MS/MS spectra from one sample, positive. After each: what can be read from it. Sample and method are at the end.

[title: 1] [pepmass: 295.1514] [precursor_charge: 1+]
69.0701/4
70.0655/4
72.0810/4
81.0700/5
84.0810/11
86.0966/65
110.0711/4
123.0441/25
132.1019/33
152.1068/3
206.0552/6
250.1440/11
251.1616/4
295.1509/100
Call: Low-mass fragments fit 86.0966 C5H12N+, 84.0810 C5H10N+, 81.0700 C6H9+, 72.0810 C4H10N+, 70.0655 C4H8N+, 69.0701 C5H9+. Often a marker: 86.0966 (leucine or isoleucine immonium), 84.0810 (lysine or pipecolate immonium); isomers are possible. No formula scored well. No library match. It comes off at 2.6 min.

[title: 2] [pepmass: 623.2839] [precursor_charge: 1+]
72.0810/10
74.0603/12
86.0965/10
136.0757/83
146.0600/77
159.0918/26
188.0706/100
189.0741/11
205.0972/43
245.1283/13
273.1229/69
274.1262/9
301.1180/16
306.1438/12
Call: Ion formula probably C31H39N6O8+. Estimated probability 0.76. It comes off at 2.6 min.
Peak assignments: 306.1438: C15H20N3O4+; 273.1229: C15H17N2O3+; 245.1283: C14H17N2O2+; 205.0972: C11H13N2O2+; 188.0706: C11H10NO2+; 159.0918: C10H11N2+; 146.0600: C9H8NO+; 136.0757: C8H10NO+; 86.0965: C5H12N+; 74.0603: C3H8NO+; 72.0810: C4H10N+

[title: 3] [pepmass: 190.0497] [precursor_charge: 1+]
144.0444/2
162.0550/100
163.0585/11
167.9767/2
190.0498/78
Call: [M+H]+ of C10H7NO3, probably Kynurenic acid, O=C(O)c1cc(=O)c2ccccc2[nH]1. Likely class: Quinolines and derivatives. Estimated probability 0.79. It comes off at 2.6 min.
Structure candidates for C10H7NO3 [M+H]+, most likely first: 0.79 Kynurenic acid, O=C(O)c1cc(=O)c2ccccc2[nH]1; 0.05 8-hydroxy-2-quinolinecarboxylic acid, O=C(O)c1ccc2cccc(O)c2n1; 0.16 not listed
Peak assignments: 190.0498: precursor; 162.0550: C9H8NO2+ (loss of CO)

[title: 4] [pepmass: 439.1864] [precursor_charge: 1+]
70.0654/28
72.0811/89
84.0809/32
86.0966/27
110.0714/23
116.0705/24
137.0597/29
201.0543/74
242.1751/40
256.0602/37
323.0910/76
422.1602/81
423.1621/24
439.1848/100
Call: Ion C24H27N2O6+, likely [M+H]+ of C24H26N2O6; structure open. Estimated probability 0.79. It comes off at 2.6 min.
Peak assignments: 439.1848: precursor; 422.1602: C24H24NO6+ (loss of NH3); 323.0910: C19H15O5+; 256.0602: C14H10NO4+; 201.0543: C12H9O3+; 137.0597: C8H9O2+; 116.0705: C5H10NO2+; 86.0966: C5H12N+; 84.0809: C5H10N+; 72.0811: C4H10N+; 70.0654: C4H8N+

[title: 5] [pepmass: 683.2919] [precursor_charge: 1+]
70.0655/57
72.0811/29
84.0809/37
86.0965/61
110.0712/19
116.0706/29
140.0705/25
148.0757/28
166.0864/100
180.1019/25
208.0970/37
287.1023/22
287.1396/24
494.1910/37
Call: Ion formula probably C34H43N4O11+. This ion alone may not settle the call. Estimated probability 0.52. It comes off at 2.7 min.
Peak assignments: 494.1910: C26H28N3O7+; 287.1396: C16H19N2O3+; 287.1023: C15H15N2O4+; 208.0970: C11H14NO3+; 180.1019: C10H14NO2+; 166.0864: C9H12NO2+; 148.0757: C9H10NO+; 140.0705: C7H10NO2+; 116.0706: C5H10NO2+; 110.0712: C5H8N3+; 86.0965: C5H12N+; 84.0809: C5H10N+; 72.0811: C4H10N+; 70.0655: C4H8N+

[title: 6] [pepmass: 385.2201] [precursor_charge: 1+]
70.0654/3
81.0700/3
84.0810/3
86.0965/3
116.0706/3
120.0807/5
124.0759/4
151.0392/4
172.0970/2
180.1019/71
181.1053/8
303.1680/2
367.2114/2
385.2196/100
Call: Low-mass fragments fit 120.0807 C8H10N+. No formula scored well. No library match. It comes off at 2.7 min.

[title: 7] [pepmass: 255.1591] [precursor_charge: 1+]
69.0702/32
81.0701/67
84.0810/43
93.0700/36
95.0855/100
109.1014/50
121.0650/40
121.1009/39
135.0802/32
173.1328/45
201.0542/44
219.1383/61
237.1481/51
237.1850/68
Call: Mass differences fit H2O to 237.1481, 2 H2O to 219.1383, C6H10O4 to 109.1014. Low-mass fragments fit 109.1014 C8H13+, 95.0855 C7H11+, 93.0700 C7H9+, 84.0810 C5H10N+, 81.0701 C6H9+, 69.0702 C5H9+. Often a marker: 84.0810 (lysine or pipecolate immonium); isomers are possible. No formula scored well. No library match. It comes off at 2.7 min.

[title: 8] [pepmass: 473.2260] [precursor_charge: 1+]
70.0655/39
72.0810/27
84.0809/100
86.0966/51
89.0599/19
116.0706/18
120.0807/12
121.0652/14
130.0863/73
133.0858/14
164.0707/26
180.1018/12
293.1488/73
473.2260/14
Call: Low-mass fragments fit 120.0807 C8H10N+, 116.0706 C5H10NO2+, 89.0599 C4H9O2+, 86.0966 C5H12N+, 84.0809 C5H10N+, 72.0810 C4H10N+, 70.0655 C4H8N+. Often a marker: 89.0599 (polyethylene glycol unit), 86.0966 (leucine or isoleucine immonium), 84.0809 (lysine or pipecolate immonium); isomers are possible. No formula scored well. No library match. It comes off at 2.7 min.

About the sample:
Sample origin: Mus musculus
MS platform: Q Exactive
Preparation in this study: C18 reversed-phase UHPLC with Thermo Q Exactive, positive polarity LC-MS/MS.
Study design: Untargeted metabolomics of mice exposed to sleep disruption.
Treatment: sleep disruption (group not specified)
Method: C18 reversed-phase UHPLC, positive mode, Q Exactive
Strain: C57BL/6N
Dataset: ONR MouseStudy
